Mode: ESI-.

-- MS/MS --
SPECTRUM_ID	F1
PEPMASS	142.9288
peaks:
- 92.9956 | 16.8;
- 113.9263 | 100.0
Likely inorganic or metal-containing ion. This scan alone may not settle the call. Confidence 0.78.

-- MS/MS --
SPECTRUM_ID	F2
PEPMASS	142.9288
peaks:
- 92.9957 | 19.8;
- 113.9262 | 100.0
Likely inorganic or metal-containing ion. This scan alone may not settle the call. Confidence 0.78.

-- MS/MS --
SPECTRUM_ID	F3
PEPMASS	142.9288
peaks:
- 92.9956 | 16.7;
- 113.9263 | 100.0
Likely inorganic or metal-containing ion. This scan alone may not settle the call. Confidence 0.78.

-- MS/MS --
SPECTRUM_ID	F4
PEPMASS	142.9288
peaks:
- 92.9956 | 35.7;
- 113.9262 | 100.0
Likely inorganic or metal-containing ion. This scan alone may not settle the call. Confidence 0.78.

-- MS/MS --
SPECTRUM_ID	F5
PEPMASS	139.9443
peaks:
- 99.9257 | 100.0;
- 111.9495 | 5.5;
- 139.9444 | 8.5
Likely inorganic or metal-containing ion. This scan alone may not settle the call. Confidence 0.78.

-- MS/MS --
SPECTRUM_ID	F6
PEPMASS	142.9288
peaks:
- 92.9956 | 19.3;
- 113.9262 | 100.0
Likely inorganic or metal-containing ion. This scan alone may not settle the call. Confidence 0.78.

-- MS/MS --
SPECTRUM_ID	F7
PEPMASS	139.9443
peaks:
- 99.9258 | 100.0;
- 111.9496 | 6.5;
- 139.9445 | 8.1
Likely inorganic or metal-containing ion. This scan alone may not settle the call. Confidence 0.78.

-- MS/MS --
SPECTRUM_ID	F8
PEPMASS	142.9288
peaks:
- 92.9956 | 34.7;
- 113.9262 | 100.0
Likely inorganic or metal-containing ion. This scan alone may not settle the call. Confidence 0.78.

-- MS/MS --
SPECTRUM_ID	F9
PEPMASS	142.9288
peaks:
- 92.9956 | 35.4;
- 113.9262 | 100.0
Likely inorganic or metal-containing ion. This scan alone may not settle the call. Confidence 0.78.

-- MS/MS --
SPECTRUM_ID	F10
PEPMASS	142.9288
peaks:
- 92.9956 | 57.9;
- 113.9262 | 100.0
Likely inorganic or metal-containing ion. This scan alone may not settle the call. Confidence 0.78.

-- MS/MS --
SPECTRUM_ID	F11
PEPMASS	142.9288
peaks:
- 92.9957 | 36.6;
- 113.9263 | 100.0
Likely inorganic or metal-containing ion. This scan alone may not settle the call. Confidence 0.78.

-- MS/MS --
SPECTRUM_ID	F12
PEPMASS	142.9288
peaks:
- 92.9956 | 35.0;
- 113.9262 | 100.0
Likely inorganic or metal-containing ion. This scan alone may not settle the call. Confidence 0.78.

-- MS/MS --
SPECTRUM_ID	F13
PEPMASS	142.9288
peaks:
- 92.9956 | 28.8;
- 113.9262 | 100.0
Likely inorganic or metal-containing ion. This scan alone may not settle the call. Confidence 0.78.

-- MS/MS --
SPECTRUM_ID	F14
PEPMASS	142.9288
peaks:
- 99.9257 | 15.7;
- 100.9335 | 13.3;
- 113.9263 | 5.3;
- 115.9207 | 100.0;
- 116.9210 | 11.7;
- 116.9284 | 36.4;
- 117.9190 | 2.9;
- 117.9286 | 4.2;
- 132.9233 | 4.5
Likely inorganic or metal-containing ion. Confidence 0.80.

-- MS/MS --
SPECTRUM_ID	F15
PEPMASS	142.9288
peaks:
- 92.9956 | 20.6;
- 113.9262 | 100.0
Likely inorganic or metal-containing ion. This scan alone may not settle the call. Confidence 0.78.
